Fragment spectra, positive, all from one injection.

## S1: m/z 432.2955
88.1120; 100 C5H14N+ | 119.0855; 72 C9H11+ | 182.1685; 27 | 184.0727; 25 C9H12O4+•
247.1211; 26
Assignment: Ion formula probably C22H42NO7+. A better scan would help confirm this. The spectrum may be mixed. tR 3.0 min. Energy setting: 30.

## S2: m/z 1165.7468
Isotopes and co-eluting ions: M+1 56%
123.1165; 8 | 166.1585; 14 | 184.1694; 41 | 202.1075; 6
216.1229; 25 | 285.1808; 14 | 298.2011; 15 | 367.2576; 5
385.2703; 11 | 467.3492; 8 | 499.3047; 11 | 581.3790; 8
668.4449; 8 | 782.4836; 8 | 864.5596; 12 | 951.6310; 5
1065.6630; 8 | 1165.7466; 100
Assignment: Low-mass fragments fit 166.1585 C11H20N+, 123.1165 C9H15+. Formula: undetermined. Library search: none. tR 3.0 min. Energy setting: 30.

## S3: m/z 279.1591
115.0935; 8 | 149.0233; 100 C8H5O3+
Assignment: Composition C16H23O4+; not identified further. A better scan would help confirm this. The spectrum may be mixed. tR 3.0 min. Energy setting: 30.
Possible structures for C16H22O4 [M+H]+ (probability): Diisobutyl phthalate, CC(C)COC(=O)c1ccccc1C(=O)OCC(C)C 0.23; Dibutyl phthalate, CCCCOC(=O)c1ccccc1C(=O)OCCCC 0.11; Octyl hydrogen phthalate, CCCCCCCCOC(=O)c1ccccc1C(=O)O 0.03; other 0.63

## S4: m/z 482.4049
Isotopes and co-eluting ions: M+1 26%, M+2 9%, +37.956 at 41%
57.0698; 23 C4H9+ | 71.0854; 27 C5H11+ | 85.1010; 21 C6H13+ | 89.0596; 94
99.1164; 15 C7H15+ | 101.0351; 12 | 133.0855; 100 | 177.1125; 25
184.0736; 20 | 283.1759; 45
Assignment: Ion C25H56NO7+, likely [M+NH4]+ of C25H52O7; structure open. tR 3.0 min. Energy setting: 30.
Possible structures for C25H52O7 [M+NH4]+ (probability): CCCCCCCCCCCCCOCCOCCOCCOCCOCCOCCO 0.28; CCCCCCCCCCCC(C)OCCOCCOCCOCCOCCOCCO (in silico) 0.06; other 0.66

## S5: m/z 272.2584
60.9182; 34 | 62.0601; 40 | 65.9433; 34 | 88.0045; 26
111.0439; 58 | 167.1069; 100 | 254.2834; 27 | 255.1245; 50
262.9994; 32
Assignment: Ion formula probably C16H34NO2+. Much of the strong signal is not assigned to this ion. The spectrum may be mixed. tR 3.0 min. Energy setting: 30.

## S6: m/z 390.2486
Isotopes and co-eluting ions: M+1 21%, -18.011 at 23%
88.1121; 98 C5H14N+ | 99.0444; 54 C5H7O2+ | 123.1174; 71 C9H15+ | 149.0237; 100 C8H5O3+
169.0857; 78 C9H13O3+ | 221.7744; 46
Assignment: Ion formula probably C19H36NO7+. tR 3.0 min. Energy setting: 30.

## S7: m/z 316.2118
95.0662; 48 | 102.0914; 78 C5H12NO+ | 111.0439; 71 C6H7O2+ | 125.9537; 43
316.2131; 100 C16H30NO5+ precursor
Assignment: Ion formula probably C16H30NO5+. The spectrum may be mixed. tR 3.0 min. Energy setting: 30.

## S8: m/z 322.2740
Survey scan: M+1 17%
57.0336; 6 C3H5O+ | 62.0600; 100 C2H8NO+ | 67.0540; 7 C5H7+ | 81.0697; 12 C6H9+
93.0697; 8 C7H9+ | 95.0854; 15 C7H11+ | 97.0646; 6 C6H9O+ | 99.0438; 7 C5H7O2+
107.0852; 6 C8H11+ | 109.1009; 9 C8H13+ | 111.0802; 7 C7H11O+ | 121.1008; 13 C9H13+
135.1165; 7 C10H15+ | 163.1474; 6 C12H19+ | 177.1633; 10 C13H21+ | 243.2105; 11 C18H27+ (C2H9NO2 lost)
261.2212; 11 C18H29O+ (C2H7NO lost) | 322.2745; 13 C20H36NO2+ precursor
Assignment: A weak lead: NAE 18:3, C20H35NO2, [M+H]+. tR 3.0 min. Energy setting: 30.

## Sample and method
Sample origin: Caenorhabditis elegans
Acquired on: Thermo Orbitrap ID-X Tribrid
Sample: method: positive mode lipidomics, C18; material: whole worms (day 1 adults); time: day 1 adult; medium: NGM plates with OP50, 51 mM NaCl; genotype: wild type; chromatography: Reversed phase; Thermo Accucore Vanquish C18+ UHPLC (100 x 2.1mm, 1.5um)
Data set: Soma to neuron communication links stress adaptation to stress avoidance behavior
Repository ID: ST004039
